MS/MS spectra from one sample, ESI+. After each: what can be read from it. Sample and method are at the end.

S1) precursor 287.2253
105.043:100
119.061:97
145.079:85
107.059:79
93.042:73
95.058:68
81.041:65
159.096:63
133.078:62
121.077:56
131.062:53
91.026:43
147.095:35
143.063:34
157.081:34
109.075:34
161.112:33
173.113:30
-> By mass alone: 119.061 C7H7N2+. Observed at 7.6 min.

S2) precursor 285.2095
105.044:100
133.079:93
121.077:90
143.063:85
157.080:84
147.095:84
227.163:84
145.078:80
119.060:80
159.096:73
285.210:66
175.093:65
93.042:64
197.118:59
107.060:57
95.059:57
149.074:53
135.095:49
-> Unassigned. Observed at 7.8 min.

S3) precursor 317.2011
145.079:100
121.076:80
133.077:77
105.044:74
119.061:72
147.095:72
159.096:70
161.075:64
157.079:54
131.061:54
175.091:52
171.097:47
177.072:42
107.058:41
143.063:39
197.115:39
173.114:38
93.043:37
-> No confident match or formula. Observed at 7.8 min.

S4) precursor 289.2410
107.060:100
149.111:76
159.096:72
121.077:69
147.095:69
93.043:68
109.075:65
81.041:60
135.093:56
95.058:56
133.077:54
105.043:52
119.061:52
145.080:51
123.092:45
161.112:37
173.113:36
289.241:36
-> By mass alone: 123.092 C7H11N2+. Observed at 7.6 min.

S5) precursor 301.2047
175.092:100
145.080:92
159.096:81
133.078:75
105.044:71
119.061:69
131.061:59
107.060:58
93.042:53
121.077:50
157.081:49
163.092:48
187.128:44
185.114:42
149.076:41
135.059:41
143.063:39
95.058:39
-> No annotation. Observed at 7.7 min.

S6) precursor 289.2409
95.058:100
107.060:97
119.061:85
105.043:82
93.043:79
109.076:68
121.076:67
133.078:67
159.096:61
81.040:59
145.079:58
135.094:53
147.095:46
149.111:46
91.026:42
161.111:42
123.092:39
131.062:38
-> By mass alone: 119.061 C7H7N2+. Observed at 7.6 min.

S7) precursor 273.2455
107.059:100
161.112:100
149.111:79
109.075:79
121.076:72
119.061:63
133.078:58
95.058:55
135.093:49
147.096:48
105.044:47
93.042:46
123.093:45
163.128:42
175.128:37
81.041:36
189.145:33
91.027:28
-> No annotation. Observed at 7.3 min.

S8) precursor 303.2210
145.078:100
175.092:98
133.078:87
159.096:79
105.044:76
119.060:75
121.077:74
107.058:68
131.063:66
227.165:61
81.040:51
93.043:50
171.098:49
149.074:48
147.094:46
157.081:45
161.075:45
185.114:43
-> Not annotated. Observed at 7.8 min.

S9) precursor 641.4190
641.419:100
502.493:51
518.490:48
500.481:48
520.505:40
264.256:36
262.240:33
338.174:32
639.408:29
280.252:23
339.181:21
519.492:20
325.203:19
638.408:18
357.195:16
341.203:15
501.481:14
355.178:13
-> No confident match or formula. Observed at 8.1 min.

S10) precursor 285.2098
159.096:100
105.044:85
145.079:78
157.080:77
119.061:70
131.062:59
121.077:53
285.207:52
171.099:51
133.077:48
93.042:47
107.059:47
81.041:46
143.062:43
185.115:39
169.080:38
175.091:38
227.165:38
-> By mass alone: 119.061 C7H7N2+. Observed at 7.7 min.

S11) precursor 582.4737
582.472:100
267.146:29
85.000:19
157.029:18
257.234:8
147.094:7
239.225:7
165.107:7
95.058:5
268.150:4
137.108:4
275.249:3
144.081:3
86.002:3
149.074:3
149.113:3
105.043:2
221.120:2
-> By mass alone: 144.081 C10H10N+. Observed at 8.0 min.

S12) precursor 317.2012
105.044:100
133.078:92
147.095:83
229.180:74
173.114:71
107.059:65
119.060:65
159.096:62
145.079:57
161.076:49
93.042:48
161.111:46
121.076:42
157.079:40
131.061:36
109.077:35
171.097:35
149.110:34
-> By mass alone: 119.060 C7H7N2+. Observed at 7.8 min.

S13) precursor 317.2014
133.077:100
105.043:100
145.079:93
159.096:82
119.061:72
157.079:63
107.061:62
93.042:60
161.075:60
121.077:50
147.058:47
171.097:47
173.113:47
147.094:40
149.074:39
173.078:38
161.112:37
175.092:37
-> By mass alone: 119.061 C7H7N2+, 107.061 C6H7N2+. Observed at 7.4 min.

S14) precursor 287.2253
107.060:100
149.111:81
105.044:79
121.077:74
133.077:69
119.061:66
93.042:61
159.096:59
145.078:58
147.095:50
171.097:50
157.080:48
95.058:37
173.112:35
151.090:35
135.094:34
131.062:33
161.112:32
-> No annotation. Observed at 7.3 min.

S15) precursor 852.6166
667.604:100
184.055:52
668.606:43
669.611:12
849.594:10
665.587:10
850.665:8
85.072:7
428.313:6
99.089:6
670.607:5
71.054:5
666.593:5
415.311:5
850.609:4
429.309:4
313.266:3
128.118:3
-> Ion formula probably C48H87NO9P+. Observed at 8.1 min.

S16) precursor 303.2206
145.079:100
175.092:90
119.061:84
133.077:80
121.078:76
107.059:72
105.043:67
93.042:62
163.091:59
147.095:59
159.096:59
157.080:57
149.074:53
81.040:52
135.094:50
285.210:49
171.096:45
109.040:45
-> Precursor loses H2O to 285.210. Observed at 7.3 min.

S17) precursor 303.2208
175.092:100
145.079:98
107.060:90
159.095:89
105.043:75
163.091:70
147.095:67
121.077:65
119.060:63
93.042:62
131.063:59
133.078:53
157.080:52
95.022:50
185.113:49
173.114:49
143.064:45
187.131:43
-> No annotation. Observed at 7.7 min.

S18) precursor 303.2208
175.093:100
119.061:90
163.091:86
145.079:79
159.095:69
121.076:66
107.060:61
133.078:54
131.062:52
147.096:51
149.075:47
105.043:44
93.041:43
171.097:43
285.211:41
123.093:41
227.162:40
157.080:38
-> No annotation. Observed at 7.6 min.

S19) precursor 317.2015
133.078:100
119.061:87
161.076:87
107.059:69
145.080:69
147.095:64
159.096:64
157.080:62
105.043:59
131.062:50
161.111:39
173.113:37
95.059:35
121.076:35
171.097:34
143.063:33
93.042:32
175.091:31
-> No confident match or formula. Observed at 7.3 min.

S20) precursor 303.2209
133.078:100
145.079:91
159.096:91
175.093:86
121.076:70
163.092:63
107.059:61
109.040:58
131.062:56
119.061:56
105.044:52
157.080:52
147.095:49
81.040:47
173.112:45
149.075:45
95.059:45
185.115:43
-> Unknown. Observed at 7.8 min.

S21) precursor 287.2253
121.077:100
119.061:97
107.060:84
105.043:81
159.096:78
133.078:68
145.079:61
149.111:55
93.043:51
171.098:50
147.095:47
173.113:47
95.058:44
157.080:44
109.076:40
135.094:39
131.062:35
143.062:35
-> By mass alone: 119.061 C7H7N2+. Observed at 7.3 min.

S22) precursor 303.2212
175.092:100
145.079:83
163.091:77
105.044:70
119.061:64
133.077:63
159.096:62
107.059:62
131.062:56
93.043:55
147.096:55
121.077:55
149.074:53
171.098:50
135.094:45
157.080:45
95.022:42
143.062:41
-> Not annotated. Observed at 7.8 min.

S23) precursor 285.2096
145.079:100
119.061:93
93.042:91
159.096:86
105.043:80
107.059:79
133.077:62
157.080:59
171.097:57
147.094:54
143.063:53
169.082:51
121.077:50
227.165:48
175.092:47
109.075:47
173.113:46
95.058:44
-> By mass alone: 119.061 C7H7N2+, 109.075 C6H9N2+. Observed at 7.6 min.

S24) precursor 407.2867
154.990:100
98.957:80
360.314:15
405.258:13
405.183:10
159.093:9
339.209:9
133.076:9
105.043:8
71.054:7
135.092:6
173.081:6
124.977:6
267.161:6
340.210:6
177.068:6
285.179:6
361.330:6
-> By mass alone: 173.081 C8H13O4+. Observed at 7.9 min.

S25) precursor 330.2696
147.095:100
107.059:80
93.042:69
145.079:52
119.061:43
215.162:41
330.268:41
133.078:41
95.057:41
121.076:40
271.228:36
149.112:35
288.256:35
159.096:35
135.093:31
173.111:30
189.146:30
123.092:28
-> By mass alone: 123.092 C7H11N2+. Observed at 7.6 min.

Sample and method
Species: Sarcophyton trocheliophorum
MS platform: maXis
Latitude and longitude as deposited: 7.26 N, 134.52 E
Extract: dichloromethane-methanol (1:1)
Method: C18 reverse phase, ESI positive, maXis
Setting: Short Drop-Off, outer slope
Material: soft coral crude extract
Study: Sarcophyton coral samples from Palau
Keywords: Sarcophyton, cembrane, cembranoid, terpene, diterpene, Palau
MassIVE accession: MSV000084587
